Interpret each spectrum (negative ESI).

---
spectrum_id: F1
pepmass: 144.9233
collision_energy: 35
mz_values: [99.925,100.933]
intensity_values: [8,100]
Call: Likely inorganic or metal-containing ion. Confidence 0.80. Elutes at 355 s.

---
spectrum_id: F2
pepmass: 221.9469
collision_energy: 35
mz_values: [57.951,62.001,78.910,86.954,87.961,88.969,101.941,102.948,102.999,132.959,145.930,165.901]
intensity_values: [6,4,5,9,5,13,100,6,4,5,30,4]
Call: Likely inorganic or metal-containing ion. Confidence 0.80. Elutes at 355 s.

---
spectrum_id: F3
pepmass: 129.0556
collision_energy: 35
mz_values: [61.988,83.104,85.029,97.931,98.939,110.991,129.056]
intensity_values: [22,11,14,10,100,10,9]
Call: The ion is C6H9O3-. A better scan would help confirm this. Much of the strong signal is not assigned to this ion. Elutes at 355 s.

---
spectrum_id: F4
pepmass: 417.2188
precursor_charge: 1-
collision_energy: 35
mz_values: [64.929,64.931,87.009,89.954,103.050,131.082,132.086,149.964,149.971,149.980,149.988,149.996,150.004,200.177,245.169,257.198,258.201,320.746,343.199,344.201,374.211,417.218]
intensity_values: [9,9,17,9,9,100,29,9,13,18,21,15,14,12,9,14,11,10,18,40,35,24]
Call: Ion C17H30N5O7-, likely [M-H]- of C17H31N5O7; structure open. The selected precursor is its M+1 isotope peak. Confidence 0.93. Elutes at 356 s.

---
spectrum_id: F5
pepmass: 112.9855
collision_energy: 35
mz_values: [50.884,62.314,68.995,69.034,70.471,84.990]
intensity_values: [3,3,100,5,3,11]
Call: [M-H]- of C2HF3O2, probably Trifluoroacetic acid, O=C(O)C(F)(F)F. Confidence 0.81. Elutes at 356 s.
Structure candidates for C2HF3O2 [M-H]-, most likely first: 81% Trifluoroacetic acid, O=C(O)C(F)(F)F | 19% not listed
Peak formulas, by exact mass: 68.995 CF3- (loss of CO2) | 84.990 CF3O- (loss of CO)

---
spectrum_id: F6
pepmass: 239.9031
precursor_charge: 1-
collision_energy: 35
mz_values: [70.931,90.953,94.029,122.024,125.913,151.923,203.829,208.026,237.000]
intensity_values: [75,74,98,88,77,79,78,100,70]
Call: Likely inorganic or metal-containing ion. A better scan would help confirm this. Confidence 0.78. Elutes at 357 s.

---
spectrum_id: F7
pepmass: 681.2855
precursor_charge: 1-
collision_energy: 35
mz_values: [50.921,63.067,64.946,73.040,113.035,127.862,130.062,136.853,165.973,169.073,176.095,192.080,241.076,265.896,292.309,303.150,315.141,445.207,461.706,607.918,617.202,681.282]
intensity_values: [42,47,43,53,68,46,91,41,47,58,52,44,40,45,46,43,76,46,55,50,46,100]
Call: Ion C28H41N8O12-, likely [M-H]- of C28H42N8O12; structure open. A better scan would help confirm this. Confidence 0.91. Elutes at 358 s.
Peak formulas, by exact mass: 73.040 C2H5N2O- | 113.035 C4H5N2O2- | 130.062 C4H8N3O2- | 169.073 C6H9N4O2- | 176.095 C10H12N2O-• | 241.076 C17H9N2- | 303.150 C20H19N2O- | 315.141 C11H19N6O5- | 681.282 precursor

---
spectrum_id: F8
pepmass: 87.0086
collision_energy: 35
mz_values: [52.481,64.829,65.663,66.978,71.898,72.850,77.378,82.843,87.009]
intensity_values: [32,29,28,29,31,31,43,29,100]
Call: The ion is C3H3O3-. May be an in-source fragment. Much of the strong signal is not assigned to this ion. Elutes at 358 s.

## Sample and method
Sample origin: Homo sapiens
Acquired on: Thermo Fusion Tribrid Orbitrap
Clinical group: ulcerative colitis
Treatment: after FMT-AID
Material: colon biopsy
Sample: factor: Post-FMT; sample source: Biopsy
Data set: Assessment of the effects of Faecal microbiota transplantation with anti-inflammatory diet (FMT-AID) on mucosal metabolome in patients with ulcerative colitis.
